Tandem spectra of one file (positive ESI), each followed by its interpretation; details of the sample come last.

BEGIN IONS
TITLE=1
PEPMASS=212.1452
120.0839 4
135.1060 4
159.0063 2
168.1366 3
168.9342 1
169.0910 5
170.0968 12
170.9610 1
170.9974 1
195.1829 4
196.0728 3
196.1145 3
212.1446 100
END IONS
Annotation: Likely formula C15H17N ([M+H]+, ion C15H18N+). RT = 6.5 min

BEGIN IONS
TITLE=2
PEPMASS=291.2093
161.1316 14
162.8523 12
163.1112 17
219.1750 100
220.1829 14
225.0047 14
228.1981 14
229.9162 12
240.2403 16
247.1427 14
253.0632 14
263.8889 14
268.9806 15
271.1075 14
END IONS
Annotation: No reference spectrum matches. Tentative formulas, best first: C17H27N2O2+, score 0.16. RT = 5.8 min

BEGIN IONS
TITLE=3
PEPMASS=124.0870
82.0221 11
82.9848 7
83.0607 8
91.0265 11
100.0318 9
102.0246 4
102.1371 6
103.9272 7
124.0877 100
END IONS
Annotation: Tentative composition C6H10N3+. A better scan would help confirm this. RT = 5.6 min

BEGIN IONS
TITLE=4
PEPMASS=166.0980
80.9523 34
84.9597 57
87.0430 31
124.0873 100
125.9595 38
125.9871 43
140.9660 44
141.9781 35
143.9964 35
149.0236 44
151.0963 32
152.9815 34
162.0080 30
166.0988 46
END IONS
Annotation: Tentative composition C8H12N3O+. A better scan would help confirm this. Much of the strong signal is not assigned to this ion. RT = 5.0 min

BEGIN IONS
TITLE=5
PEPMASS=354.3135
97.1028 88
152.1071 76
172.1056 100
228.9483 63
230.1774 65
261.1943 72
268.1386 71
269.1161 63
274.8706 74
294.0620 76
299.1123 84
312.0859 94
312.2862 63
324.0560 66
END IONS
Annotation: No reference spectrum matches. No formula scored well. Low-mass fragments fit 97.1028 C7H13+. RT = 5.2 min

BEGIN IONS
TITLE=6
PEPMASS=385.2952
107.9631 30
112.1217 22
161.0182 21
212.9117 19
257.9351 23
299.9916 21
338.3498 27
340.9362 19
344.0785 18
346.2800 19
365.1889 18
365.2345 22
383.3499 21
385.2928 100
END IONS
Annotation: Tentative composition C20H42NaO5+. Another ion of the same compound would help confirm this. Much of the strong signal is not assigned to this ion. RT = 6.9 min

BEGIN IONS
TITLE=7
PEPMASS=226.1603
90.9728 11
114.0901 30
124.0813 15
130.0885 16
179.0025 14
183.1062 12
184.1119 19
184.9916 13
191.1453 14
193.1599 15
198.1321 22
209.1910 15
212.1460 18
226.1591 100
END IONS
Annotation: Tentative composition C16H20N+. A better scan would help confirm this. Much of the strong signal is not assigned to this ion. RT = 6.8 min

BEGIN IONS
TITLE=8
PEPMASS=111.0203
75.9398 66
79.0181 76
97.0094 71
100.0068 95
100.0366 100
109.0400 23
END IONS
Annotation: Tentative composition C2H8O3P+. A better scan would help confirm this. Much of the strong signal is not assigned to this ion. RT = 7.0 min

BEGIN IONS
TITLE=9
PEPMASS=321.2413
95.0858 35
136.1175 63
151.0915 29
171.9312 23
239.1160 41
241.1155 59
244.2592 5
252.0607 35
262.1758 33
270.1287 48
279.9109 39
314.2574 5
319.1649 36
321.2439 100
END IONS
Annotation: Tentative composition C18H34NaO3+. Another ion of the same compound would help confirm this. Much of the strong signal is not assigned to this ion. RT = 6.7 min

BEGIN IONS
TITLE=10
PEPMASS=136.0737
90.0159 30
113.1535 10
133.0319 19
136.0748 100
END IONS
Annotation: Tentative composition C6H11NNaO+. RT = 5.7 min

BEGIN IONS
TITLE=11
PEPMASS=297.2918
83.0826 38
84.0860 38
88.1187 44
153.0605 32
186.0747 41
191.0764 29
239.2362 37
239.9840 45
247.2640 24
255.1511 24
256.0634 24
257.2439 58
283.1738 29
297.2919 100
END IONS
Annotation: Tentative composition C18H37N2O+. A better scan would help confirm this. Much of the strong signal is not assigned to this ion. RT = 5.6 min

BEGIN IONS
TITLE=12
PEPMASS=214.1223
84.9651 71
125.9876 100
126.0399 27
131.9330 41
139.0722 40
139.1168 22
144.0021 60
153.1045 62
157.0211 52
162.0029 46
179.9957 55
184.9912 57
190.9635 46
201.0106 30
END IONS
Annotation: Tentative composition C12H17NNaO+. Another ion of the same compound would help confirm this. Much of the strong signal is not assigned to this ion. RT = 5.5 min

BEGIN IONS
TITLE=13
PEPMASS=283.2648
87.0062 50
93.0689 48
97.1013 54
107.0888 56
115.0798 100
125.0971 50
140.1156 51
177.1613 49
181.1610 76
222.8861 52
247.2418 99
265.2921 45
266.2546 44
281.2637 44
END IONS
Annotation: Tentative composition C18H35O2+. Much of the strong signal is not assigned to this ion. RT = 6.6 min

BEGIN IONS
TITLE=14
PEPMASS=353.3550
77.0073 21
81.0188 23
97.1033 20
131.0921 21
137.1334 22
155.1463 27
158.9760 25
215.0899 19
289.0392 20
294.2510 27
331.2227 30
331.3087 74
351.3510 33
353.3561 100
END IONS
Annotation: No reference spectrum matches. No formula scored well. Low-mass fragments fit 137.1334 C10H17+. RT = 6.8 min

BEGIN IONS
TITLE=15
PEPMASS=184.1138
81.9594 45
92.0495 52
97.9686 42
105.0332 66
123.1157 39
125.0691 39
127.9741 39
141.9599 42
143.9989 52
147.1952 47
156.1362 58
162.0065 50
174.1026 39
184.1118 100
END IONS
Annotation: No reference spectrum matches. No formula scored well. Low-mass fragments fit 92.0495 C6H6N+. RT = 6.0 min

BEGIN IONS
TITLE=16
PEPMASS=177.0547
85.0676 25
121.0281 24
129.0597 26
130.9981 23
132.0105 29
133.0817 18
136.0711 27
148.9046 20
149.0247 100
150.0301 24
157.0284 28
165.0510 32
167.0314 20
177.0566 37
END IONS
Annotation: Tentative composition C10H9O3+. RT = 4.8 min

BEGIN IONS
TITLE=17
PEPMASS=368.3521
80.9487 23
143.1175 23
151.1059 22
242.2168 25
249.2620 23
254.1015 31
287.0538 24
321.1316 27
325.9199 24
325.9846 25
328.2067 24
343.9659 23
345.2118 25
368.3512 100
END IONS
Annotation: Tentative composition C23H46NO2+. A better scan would help confirm this. Much of the strong signal is not assigned to this ion. RT = 6.2 min

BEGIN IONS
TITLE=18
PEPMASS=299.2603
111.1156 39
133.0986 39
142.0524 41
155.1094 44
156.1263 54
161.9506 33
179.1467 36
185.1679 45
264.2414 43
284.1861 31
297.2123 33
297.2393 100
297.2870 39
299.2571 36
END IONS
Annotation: Tentative composition C18H35O3+. A better scan would help confirm this. Much of the strong signal is not assigned to this ion. RT = 6.9 min

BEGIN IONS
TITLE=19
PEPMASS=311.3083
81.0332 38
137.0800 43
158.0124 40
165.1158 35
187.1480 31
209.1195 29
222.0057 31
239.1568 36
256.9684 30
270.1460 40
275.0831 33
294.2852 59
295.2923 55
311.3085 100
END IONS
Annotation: Tentative composition C19H39N2O+. A better scan would help confirm this. Much of the strong signal is not assigned to this ion. RT = 5.9 min

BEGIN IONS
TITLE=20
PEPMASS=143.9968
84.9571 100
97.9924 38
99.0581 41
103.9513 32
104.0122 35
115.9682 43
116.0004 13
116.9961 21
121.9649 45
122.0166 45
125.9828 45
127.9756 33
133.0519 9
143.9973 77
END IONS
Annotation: Reads as inorganic or metal-containing ion. A better scan would help confirm this. (p = 0.74). RT = 5.2 min

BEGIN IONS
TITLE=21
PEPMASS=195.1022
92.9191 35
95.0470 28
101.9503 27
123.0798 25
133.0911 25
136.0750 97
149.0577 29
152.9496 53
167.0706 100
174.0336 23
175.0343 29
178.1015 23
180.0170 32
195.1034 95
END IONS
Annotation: Likely formula C11H14O3 ([M+H]+, ion C11H15O3+). Much of the strong signal is not assigned to this ion. RT = 5.4 min

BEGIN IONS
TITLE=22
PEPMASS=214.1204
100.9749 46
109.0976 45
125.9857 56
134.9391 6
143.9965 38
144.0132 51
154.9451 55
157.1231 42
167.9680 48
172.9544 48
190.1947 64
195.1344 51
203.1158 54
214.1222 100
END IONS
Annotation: Tentative composition C12H17NNaO+. Another ion of the same compound would help confirm this. Much of the strong signal is not assigned to this ion. RT = 5.0 min

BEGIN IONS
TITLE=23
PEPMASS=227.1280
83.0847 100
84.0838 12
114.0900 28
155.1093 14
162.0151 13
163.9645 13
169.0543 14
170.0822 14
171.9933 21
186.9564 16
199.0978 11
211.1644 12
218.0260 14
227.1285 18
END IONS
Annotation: Tentative composition C12H19O4+. RT = 5.3 min

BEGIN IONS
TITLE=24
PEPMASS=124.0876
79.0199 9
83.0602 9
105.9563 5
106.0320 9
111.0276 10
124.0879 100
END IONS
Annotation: Tentative composition C6H10N3+. May be an in-source fragment. RT = 6.2 min

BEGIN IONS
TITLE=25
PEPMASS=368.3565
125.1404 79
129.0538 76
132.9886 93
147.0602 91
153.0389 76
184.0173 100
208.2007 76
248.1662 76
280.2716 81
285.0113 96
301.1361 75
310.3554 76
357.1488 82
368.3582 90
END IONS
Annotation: Tentative composition C23H46NO2+. A better scan would help confirm this. Much of the strong signal is not assigned to this ion. RT = 6.5 min

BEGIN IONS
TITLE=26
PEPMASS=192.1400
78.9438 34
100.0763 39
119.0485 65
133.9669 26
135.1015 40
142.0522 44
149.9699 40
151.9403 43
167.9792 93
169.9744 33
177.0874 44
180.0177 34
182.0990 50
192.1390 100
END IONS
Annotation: The ion is C12H18NO+. A better scan would help confirm this. Much of the strong signal is not assigned to this ion. RT = 6.2 min

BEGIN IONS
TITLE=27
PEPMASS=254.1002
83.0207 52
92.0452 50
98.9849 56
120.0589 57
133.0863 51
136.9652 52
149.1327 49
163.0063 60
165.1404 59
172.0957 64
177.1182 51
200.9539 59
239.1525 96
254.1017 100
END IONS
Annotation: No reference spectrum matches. No formula scored well. RT = 4.8 min

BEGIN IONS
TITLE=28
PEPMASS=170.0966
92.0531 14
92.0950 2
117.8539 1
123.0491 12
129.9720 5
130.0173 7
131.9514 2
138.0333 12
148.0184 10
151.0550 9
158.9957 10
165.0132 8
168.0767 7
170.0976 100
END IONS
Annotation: The ion is C12H12N+. A better scan would help confirm this. RT = 5.6 min

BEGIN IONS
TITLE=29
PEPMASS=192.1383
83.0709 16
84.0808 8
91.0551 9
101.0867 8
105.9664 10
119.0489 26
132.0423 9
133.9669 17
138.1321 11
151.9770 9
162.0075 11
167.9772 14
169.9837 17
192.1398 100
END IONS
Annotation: Likely formula C12H17NO ([M+H]+, ion C12H18NO+). RT = 4.9 min

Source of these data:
Acquired on: maXis
Run type: blank
Method: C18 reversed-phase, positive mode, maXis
Title: Skin of the Hadza - C18-LC-MS/MS Positive Polarity
